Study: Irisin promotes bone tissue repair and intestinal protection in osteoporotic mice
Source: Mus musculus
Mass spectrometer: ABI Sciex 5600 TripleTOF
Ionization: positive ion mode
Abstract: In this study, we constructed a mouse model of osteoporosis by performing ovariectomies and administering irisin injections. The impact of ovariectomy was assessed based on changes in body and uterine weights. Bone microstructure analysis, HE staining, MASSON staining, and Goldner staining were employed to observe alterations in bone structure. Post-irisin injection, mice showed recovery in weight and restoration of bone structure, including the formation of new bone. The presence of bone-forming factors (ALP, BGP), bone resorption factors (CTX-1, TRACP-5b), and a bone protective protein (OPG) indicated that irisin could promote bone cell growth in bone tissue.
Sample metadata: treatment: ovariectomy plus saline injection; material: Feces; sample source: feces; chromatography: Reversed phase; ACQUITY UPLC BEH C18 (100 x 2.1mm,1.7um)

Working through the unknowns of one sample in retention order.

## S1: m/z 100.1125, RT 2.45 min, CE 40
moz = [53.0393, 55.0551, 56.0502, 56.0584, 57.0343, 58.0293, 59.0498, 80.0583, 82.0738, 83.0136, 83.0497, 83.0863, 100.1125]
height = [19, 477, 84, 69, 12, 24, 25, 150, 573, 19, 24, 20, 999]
Neutral losses: C2H7N to 55.0551. Fragments with one fitting formula: 56.0502 C3H6N+, 55.0551 C4H7+. No formula scored well. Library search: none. The spectrum may be mixed.

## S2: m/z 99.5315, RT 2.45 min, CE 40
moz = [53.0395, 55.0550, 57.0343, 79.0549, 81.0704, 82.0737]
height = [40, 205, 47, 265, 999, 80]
No formula scored well. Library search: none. The spectrum may be mixed.

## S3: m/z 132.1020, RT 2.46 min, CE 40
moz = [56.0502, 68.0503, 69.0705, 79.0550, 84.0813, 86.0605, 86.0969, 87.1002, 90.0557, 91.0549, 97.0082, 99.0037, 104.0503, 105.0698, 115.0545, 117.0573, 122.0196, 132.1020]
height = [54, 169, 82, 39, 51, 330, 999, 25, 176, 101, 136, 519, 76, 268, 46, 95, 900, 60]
Ion C6H14NO2+, likely [M+H]+ of C6H13NO2; structure open.

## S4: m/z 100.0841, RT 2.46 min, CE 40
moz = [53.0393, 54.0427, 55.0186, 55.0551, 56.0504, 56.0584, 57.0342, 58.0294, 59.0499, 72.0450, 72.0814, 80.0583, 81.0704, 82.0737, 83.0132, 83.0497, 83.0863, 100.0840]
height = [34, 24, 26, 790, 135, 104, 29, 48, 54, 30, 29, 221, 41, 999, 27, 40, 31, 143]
Best ion formula, uncertain: C6H11O+. The selected precursor is its M+1 isotope peak. The spectrum may be mixed.

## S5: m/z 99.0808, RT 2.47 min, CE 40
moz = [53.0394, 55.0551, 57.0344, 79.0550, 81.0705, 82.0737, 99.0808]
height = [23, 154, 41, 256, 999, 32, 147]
Ion C6H11O+, likely [M+H]+ of C6H10O; structure open. Estimated probability 0.79.
Assigned peaks: 99.0808: C6H11O+ (precursor); 81.0705: C6H9+ (loss of H2O); 57.0344: C3H5O+ (loss of C3H6); 55.0551: C4H7+ (loss of C2H4O)
Structure candidates for C6H10O [M+H]+, most likely first: Cyclohexanone, O=C1CCCCC1, p=0.18; 3-methylcyclopentanone, CC1CCC(=O)C1, p=0.08; 4-hexen-3-one, CC=CC(=O)CC, p=0.07; something else, p=0.67

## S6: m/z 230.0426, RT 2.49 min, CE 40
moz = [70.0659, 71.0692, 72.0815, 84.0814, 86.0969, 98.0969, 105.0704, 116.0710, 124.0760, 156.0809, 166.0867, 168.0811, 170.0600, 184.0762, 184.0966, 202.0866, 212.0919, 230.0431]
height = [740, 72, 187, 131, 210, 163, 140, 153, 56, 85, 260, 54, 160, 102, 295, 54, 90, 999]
The ion is C10H9NNaO4+. This ion alone may not settle the call.

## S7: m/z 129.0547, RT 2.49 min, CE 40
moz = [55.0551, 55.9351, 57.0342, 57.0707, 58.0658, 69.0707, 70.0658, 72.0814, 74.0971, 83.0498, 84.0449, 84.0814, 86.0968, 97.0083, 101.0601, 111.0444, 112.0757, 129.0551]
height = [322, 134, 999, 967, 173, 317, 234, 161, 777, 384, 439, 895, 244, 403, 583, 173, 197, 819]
Neutral losses: H2O to 111.0444, CO to 101.0601, CH2O2 to 83.0498, C2H2O3 to 55.0551. Fragments with one fitting formula: 111.0444 C6H7O2+, 101.0601 C5H9O2+, 84.0449 C4H6NO+, 83.0498 C5H7O+, 69.0707 C5H9+, 57.0707 C4H9+, 57.0342 C3H5O+. No formula scored well. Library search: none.

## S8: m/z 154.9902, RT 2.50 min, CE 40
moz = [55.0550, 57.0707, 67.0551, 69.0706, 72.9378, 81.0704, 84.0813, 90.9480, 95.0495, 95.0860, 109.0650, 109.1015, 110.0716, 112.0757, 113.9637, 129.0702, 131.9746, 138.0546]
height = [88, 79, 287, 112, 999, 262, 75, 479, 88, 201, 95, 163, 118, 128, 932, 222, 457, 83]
Likely inorganic or metal-containing ion. Estimated probability 0.80.
